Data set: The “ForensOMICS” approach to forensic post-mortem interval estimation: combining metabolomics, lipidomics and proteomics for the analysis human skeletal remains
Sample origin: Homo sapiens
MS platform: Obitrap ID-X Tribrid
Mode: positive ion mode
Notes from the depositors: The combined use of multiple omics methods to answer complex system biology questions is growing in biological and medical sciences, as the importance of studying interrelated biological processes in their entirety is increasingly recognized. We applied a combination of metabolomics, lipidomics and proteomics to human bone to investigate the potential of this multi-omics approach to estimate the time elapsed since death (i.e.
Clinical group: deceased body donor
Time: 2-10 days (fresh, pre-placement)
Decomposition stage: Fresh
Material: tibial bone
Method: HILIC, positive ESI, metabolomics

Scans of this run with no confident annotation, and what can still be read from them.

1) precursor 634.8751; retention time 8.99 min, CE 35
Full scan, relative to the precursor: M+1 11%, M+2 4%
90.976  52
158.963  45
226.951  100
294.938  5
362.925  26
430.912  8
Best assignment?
Reads as inorganic or metal-containing ion. Confidence 0.80.

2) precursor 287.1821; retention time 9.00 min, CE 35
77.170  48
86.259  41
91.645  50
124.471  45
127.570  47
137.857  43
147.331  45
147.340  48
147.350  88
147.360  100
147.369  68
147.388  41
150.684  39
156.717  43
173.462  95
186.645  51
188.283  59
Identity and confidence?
Ion formula C11H23N6O3+; adduct and structure open. This scan alone may not settle the call. Much of the strong signal is not assigned to this ion.

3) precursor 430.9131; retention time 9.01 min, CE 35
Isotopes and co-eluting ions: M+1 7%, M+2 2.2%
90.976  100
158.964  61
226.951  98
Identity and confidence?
Likely salt cluster ion: C6H6O12Na7+. Confidence 0.84.

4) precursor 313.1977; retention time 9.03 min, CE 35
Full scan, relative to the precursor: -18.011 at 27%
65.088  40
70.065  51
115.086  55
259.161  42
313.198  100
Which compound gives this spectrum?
Likely formula C13H24N6O3 ([M+H]+, ion C13H25N6O3+). Likely class: Carboxylic acids and derivatives. This scan alone may not settle the call. Confidence 0.89.
Ranked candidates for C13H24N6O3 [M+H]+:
NC(=O)C1CCCN1C(=O)CNC(=O)CCCCN=C(N)N (in silico), p=0.17
something else, p=0.83
Peak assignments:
313.198: C13H25N6O3+ precursor
115.086: C5H11N2O+
70.065: C4H8N+

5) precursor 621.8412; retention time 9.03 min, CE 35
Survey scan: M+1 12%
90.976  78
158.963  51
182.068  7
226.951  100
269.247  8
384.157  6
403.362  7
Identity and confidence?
Reads as inorganic or metal-containing ion. Confidence 0.80.

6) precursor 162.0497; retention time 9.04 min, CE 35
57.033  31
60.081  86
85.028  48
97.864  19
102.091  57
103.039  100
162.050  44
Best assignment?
No annotation. The spectrum may be mixed.

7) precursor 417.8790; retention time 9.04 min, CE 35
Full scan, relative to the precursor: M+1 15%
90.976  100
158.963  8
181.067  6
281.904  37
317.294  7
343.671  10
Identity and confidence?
Reads as inorganic or metal-containing ion. This scan alone may not settle the call. Confidence 0.78.

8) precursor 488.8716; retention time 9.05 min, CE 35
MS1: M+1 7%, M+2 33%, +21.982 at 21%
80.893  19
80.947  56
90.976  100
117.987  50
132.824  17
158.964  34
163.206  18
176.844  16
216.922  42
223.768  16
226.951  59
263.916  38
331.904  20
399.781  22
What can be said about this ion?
Reads as inorganic or metal-containing ion. Confidence 0.80.
